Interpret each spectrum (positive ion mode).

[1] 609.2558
Strong (> 25 %)	489.212	549.233 [C26H38NaO11+ (loss of C2H4O2)]	609.255 [C28H42NaO13+ precursor]
Medium (5–25 %)	143.087 [C11H11+]	169.104 [C13H13+]	227.144	228.148	309.149	369.168 [C20H26NaO5+]	381.320	429.192 [C22H30NaO7+]	490.218	550.237	551.241	607.310
Weak (≤ 5 %)	213.125 [C13H18NaO+]	382.318	607.346
Annotation: C28H42NaO13+; most likely C28H42O13 as [M+Na]+. No structure assigned. This scan alone may not settle the call. Estimated probability 0.90. tR 5.3 min.

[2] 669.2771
Strong (> 25 %)	549.235	609.254 [C28H42NaO13+ (loss of C2H4O2)]	669.277 [C30H46NaO15+ precursor]
Medium (5–25 %)	169.102 [C13H13+]	227.144	228.149	287.166	340.177	369.170 [C20H26NaO5+]	429.190 [C22H30NaO7+]	489.213 [C24H34NaO9+]	490.213	550.237	610.261
Weak (≤ 5 %)	95.051 [C6H7O+]	309.148	409.166	611.262
Annotation: Ion formula probably C30H46NaO15+. This scan alone may not settle the call. Estimated probability 0.73. tR 5.3 min.

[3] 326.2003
Strong (> 25 %)	116.073 [C5H10NO2+]	133.104 [C10H13+]	147.119 [C11H15+]	308.189 [C17H26NO4+ (loss of H2O)]
Medium (5–25 %)	70.068	81.072 [C6H9+]	91.055 [C7H7+]	95.052 [C6H7O+]	95.088 [C7H11+]	105.072 [C8H9+]	107.088 [C8H11+]	114.056 [C5H8NO2+]	117.076	119.088 [C9H11+]	151.115 [C10H15O+]	165.130 [C11H17O+]	175.115	193.126
Annotation: C17H28NO5+; most likely C17H27NO5 as [M+H]+. No structure assigned. Likely class: Carboxylic acids and derivatives. This scan alone may not settle the call. Estimated probability 0.87. tR 5.1 min.

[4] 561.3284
Strong (> 25 %)	125.097 [C8H13O+]	157.087 [C8H13O3+]	171.101 [C9H15O3+]	175.097 [C8H15O4+]	189.113 [C9H17O4+]	213.113 [C11H17O4+]	227.128 [C12H19O4+]	231.122 [C11H19O5+]	245.140 [C12H21O5+]	348.192	355.212 [C19H31O6+]	373.224 [C19H33O7+]	387.239 [C20H35O7+]	401.219 [C20H33O8+]	525.304 [C28H45O9+ (loss of 2 H2O)]	543.312	559.325
Medium (5–25 %)	558.316
Annotation: Ion formula probably C28H49O11+. tR 5.5 min.

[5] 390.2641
Strong (> 25 %)	85.030 [C4H5O2+]
Medium (5–25 %)	91.056 [C7H7+]	105.071 [C8H9+]	117.072 [C9H9+]	119.049 [C8H7O+]	119.086 [C9H11+]	131.085 [C10H11+]	133.101 [C10H13+]	144.102 [C7H14NO2+]	145.103 [C11H13+]	175.016	176.018	183.065 [C9H11O4+]	331.130	331.190 [C20H27O4+ (loss of C3H9N)]	332.131	388.306	390.263 [C23H36NO4+ precursor]
Annotation: C23H36NO4+; most likely C23H35NO4 as [M+H]+. No structure assigned. Likely class: Fatty Acyls. Estimated probability 0.73. tR 5.7 min.

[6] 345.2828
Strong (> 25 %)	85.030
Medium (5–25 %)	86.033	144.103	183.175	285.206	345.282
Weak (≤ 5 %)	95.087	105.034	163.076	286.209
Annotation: Ion formula probably C19H38NO4+. The selected precursor is its M+1 isotope peak. Estimated probability 0.53. tR 5.7 min.

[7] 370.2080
Strong (> 25 %)	91.056	105.072	119.087 [C9H11+]	132.013 [C4H6NO2S+]	133.103 [C10H13+]	189.166 [C14H21+]	264.180 [C16H26NS+]	310.186 [C17H28NO2S+ (loss of C2H4O2)]	324.202 [C18H30NO2S+ (loss of CH2O2)]
Medium (5–25 %)	86.008 [C3H4NS+]	93.072 [C7H9+]	95.087 [C7H11+]	109.103 [C8H13+]	122.028 [C3H8NO2S+]	146.029 [C5H8NO2S+]	147.082 [C10H11O+]	147.118 [C11H15+]	370.207 [C19H32NO4S+ precursor]
Annotation: C19H32NO4S+; most likely C19H31NO4S as [M+H]+. No structure assigned. Likely class: Carboxylic acids and derivatives. Estimated probability 0.84. tR 5.2 min.

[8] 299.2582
Strong (> 25 %)	81.072 [C6H9+]	83.087 [C6H11+]	91.055 [C7H7+]	93.071 [C7H9+]	95.087 [C7H11+]	97.102 [C7H13+]	105.071 [C8H9+]	107.087 [C8H11+]	109.102 [C8H13+]	119.086 [C9H11+]	121.102 [C9H13+]	123.117 [C9H15+]	133.102 [C10H13+]	135.118 [C10H15+]	147.117 [C11H15+]	149.133 [C11H17+]	161.133 [C12H17+]	175.149
Annotation: Tentatively the lipid FA 18:1;O (C18H34O3, [M+H]+). Estimated probability 0.51. tR 5.6 min.

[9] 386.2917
Strong (> 25 %)	95.087 [C7H11+]	109.103 [C8H13+]	165.165 [C12H21+]	183.176 [C12H23O+]	386.292 [C21H40NO5+ precursor]
Medium (5–25 %)	81.072 [C6H9+]	83.088 [C6H11+]	85.030 [C4H5O2+]	97.103 [C7H13+]	123.118 [C9H15+]	144.103 [C7H14NO2+]
Weak (≤ 5 %)	67.057	96.090	110.106	145.051 [C6H9O4+]	166.169	184.179	327.218 [C18H31O5+ (loss of C3H9N)]
Annotation: C21H40NO5+; most likely C21H39NO5 as [M+H]+. No structure assigned. Estimated probability 0.85. tR 5.4 min.

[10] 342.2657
Strong (> 25 %)	85.031 [C4H5O2+]	105.036 [C7H5O+]	163.077 [C10H11O2+]	342.267 [C19H36NO4+ precursor]
Medium (5–25 %)	86.033	121.103 [C9H13+]	144.103 [C7H14NO2+]	157.052 [C7H9O4+]	163.150 [C12H19+]	181.161 [C12H21O+]	283.191 [C16H27O4+ (loss of C3H9N)]
Weak (≤ 5 %)	81.072	93.071	95.088	97.102	106.038	145.102	164.081
Annotation: Tentatively the lipid CAR 12:1 (C19H36NO4, [M]+). Estimated probability 0.63. tR 5.3 min.

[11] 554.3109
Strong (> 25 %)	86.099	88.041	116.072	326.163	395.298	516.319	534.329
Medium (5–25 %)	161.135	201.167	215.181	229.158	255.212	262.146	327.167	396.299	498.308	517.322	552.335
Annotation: Fragments with one fitting formula: 116.072 C5H10NO2+, 88.041 C3H6NO2+, 86.099 C5H12N+. tR 5.2 min.

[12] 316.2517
Strong (> 25 %)	105.036 [C7H5O+]	149.062 [C9H9O2+]
Medium (5–25 %)	85.030 [C4H5O2+]	150.065
Weak (≤ 5 %)	106.038	316.251 [C17H34NO4+ precursor]
Annotation: Ion formula probably C17H34NO4+. Estimated probability 0.69. tR 5.1 min.

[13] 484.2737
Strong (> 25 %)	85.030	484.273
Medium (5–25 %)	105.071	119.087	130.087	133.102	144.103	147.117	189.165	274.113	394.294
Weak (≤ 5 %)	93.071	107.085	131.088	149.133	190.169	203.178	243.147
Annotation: Fragments with one fitting formula: 93.071 C7H9+, 85.030 C4H5O2+. tR 5.6 min.

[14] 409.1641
Strong (> 25 %)	409.164 [C22H26NaO6+ precursor]
Medium (5–25 %)	85.031 [C4H5O2+]
Weak (≤ 5 %)	99.082 [C6H11O+]	105.071 [C8H9+]	107.086	119.086 [C9H11+]	125.096	135.118 [C10H15+]	137.098 [C9H13O+]	144.106	149.026 [C8H5O3+]	151.115	163.112	251.201	289.104	333.170	407.203	407.245
Annotation: Ion formula probably C22H26NaO6+. Estimated probability 0.55. tR 5.4 min.
Structure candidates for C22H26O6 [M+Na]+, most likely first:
  1,4-bis(3,4-dimethoxyphenyl)-2,3-dimethylbutane-1,4-dione, COc1ccc(C(=O)C(C)C(C)C(=O)c2ccc(OC)c(OC)c2)cc1OC: 0.12
  CCOc1cccc(OCC)c1C(=O)C=Cc1c(OC)cc(OC)cc1OC: 0.05
  other: 0.83

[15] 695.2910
Strong (> 25 %)	635.268 [C30H44NaO13+ (loss of C2H4O2)]	695.291 [C32H48NaO15+ precursor]
Medium (5–25 %)	253.160	455.207 [C24H32NaO7+]	515.225 [C26H36NaO9+]	575.250	576.251	636.271	693.395
Weak (≤ 5 %)	169.101	254.162	313.183	335.162 [C20H24NaO3+]	351.213	365.138	395.185 [C22H28NaO5+]	516.232	637.277
Annotation: Ion formula probably C32H48NaO15+. Estimated probability 0.58. tR 5.5 min.

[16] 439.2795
Strong (> 25 %)	85.029 [C4H5O2+]	86.098 [C5H12N+]	116.072 [C5H10NO2+]
Medium (5–25 %)	70.068 [C4H8N+]	81.072 [C6H9+]	95.086 [C7H11+]	117.073	121.101 [C9H13+]	123.117 [C9H15+]	133.102 [C10H13+]	144.101 [C7H14NO2+]	147.117 [C11H15+]	165.128 [C11H17O+]	175.111 [C7H15N2O3+]	193.122 [C12H17O2+]	263.235 [C13H31N2O3+]	278.208	296.224 [C17H30NO3+]
Annotation: Ion formula probably C23H39N2O6+. Estimated probability 0.86. tR 5.7 min.
Structure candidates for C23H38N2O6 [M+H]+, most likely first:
  CCC(C)C(NC(=O)CC1CCC(=O)C1CCCCCO)C(=O)N1CCCC1C(=O)O (in silico): 0.17
  other: 0.83

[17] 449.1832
Strong (> 25 %)	333.098 [C15H18NaO7+]	449.183 [C21H30NaO9+ precursor]
Medium (5–25 %)	447.248
Weak (≤ 5 %)	107.087 [C8H11+]	121.066 [C8H9O+]	121.102 [C9H13+]	125.098 [C8H13O+]	139.115	149.062 [C9H9O2+]	189.115 [C9H17O4+]	203.131 [C10H19O4+]	227.130 [C12H19O4+]	233.081	241.146	245.141 [C12H21O5+]	259.157	334.102	446.249
Annotation: Ion formula probably C21H30NaO9+. This scan alone may not settle the call. Estimated probability 0.81. tR 5.1 min.

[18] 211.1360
Strong (> 25 %)	105.035 [C7H5O+]	149.062 [C9H9O2+ (loss of C3H10O)]
Medium (5–25 %)	77.042	81.035 [C5H5O+]	95.052	105.072 [C8H9+]
Weak (≤ 5 %)	91.058	93.071	106.042	129.071	150.065
Annotation: C12H19O3+; most likely C12H18O3 as [M+H]+. No structure assigned. This scan alone may not settle the call. Estimated probability 0.71. tR 5.0 min.

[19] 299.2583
Strong (> 25 %)	81.072 [C6H9+]	83.087 [C6H11+]	91.055 [C7H7+]	93.071 [C7H9+]	95.087 [C7H11+]	97.103 [C7H13+]	105.071 [C8H9+]	107.087 [C8H11+]	109.102 [C8H13+]	119.086 [C9H11+]	121.103 [C9H13+]	123.118 [C9H15+]	133.102 [C10H13+]	135.117 [C10H15+]	147.118 [C11H15+]	161.133 [C12H17+]	175.148	245.227 [C18H29+ (loss of 3 H2O)]
Annotation: Tentatively the lipid FA 18:1;O (C18H34O3, [M+H]+). Estimated probability 0.51. tR 5.6 min.

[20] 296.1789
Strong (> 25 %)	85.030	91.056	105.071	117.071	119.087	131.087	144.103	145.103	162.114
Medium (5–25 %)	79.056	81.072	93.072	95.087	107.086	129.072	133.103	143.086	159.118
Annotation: Fragments with one fitting formula: 117.071 C9H9+, 95.087 C7H11+, 93.072 C7H9+, 85.030 C4H5O2+, 81.072 C6H9+, 79.056 C6H7+. tR 5.4 min.

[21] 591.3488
Strong (> 25 %)	591.349
Medium (5–25 %)	85.031 [C4H5O2+]	130.087 [C6H12NO2+]	144.103 [C7H14NO2+]	411.254
Weak (≤ 5 %)	105.071 [C8H9+]	117.071 [C9H9+]	119.086 [C9H11+]	131.089	133.103 [C10H13+]	143.086 [C11H11+]	145.105	148.099 [C6H14NO3+]	159.118 [C12H15+]	243.146 [C13H23O2S+]	274.110	388.233 [C23H34NO2S+]	456.313
Annotation: C32H51N2O6S+; most likely C32H50N2O6S as [M+H]+. No structure assigned. Estimated probability 0.76. tR 5.4 min.

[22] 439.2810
Strong (> 25 %)	86.098 [C5H12N+]	116.072 [C5H10NO2+]
Medium (5–25 %)	70.067 [C4H8N+]	105.034 [C7H5O+]	133.103 [C10H13+]	147.119 [C11H15+]	149.060 [C9H9O2+]	163.076 [C10H11O2+]	193.123 [C12H17O2+]	210.150 [C12H20NO2+]	278.213 [C17H28NO2+]	296.227	436.287	437.254
Weak (≤ 5 %)	109.103 [C8H13+]	149.132 [C11H17+]	165.129 [C11H17O+]	175.111 [C12H15O+]
Annotation: Ion formula probably C23H39N2O6+. Estimated probability 0.86. tR 5.5 min.
Structure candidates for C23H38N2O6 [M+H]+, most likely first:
  CCC(C)C(NC(=O)CC1CCC(=O)C1CCCCCO)C(=O)N1CCCC1C(=O)O (in silico): 0.17
  other: 0.83

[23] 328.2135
Strong (> 25 %)	72.083 [C4H10N+]	95.086 [C7H11+]	105.035 [C7H5O+]	133.102 [C10H13+]	147.119 [C11H15+]	149.061 [C9H9O2+]	193.123 [C12H17O2+]	264.197 [C16H26NO2+ (loss of CH2O2 + H2O)]
Medium (5–25 %)	91.055 [C7H7+]	105.071 [C8H9+]	109.067 [C7H9O+]	118.088 [C5H12NO2+]	119.050 [C8H7O+]	121.102 [C9H13+]	137.062 [C8H9O2+]	165.130 [C11H17O+]	208.134 [C12H18NO2+]	265.202
Annotation: Composition C17H30NO5+; not identified further. This scan alone may not settle the call. Estimated probability 0.97. tR 5.5 min.

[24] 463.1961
Strong (> 25 %)	463.196 [C22H32NaO9+ precursor]
Medium (5–25 %)	347.112 [C16H20NaO7+]
Weak (≤ 5 %)	97.066 [C6H9O+]	105.072 [C8H9+]	126.023	135.118 [C10H15+]	147.118 [C11H15+]	149.062 [C9H9O2+]	159.120	177.128	215.179	233.080	243.085	251.133	348.116	461.218	461.257	461.286
Annotation: Ion formula probably C22H32NaO9+. Estimated probability 0.62. tR 5.4 min.

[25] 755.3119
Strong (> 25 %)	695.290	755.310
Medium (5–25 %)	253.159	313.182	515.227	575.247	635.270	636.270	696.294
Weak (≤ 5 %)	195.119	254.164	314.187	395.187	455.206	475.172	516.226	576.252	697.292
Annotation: Neutral losses: C2H4O2 to 695.290, C6H12O6 to 575.247. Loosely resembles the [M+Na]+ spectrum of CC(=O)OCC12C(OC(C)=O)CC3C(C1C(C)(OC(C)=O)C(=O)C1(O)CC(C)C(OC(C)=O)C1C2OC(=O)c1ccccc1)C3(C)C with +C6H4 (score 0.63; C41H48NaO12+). tR 5.6 min.

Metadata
Organism: Homo sapiens
MS platform: maXis
Study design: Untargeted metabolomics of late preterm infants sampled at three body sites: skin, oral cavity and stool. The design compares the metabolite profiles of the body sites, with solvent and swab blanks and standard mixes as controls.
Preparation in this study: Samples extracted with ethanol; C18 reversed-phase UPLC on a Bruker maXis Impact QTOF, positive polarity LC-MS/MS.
Material: feces
Method: C18 RP-UPLC maXis Impact positive mode
Clinical group: healthy late preterm infant
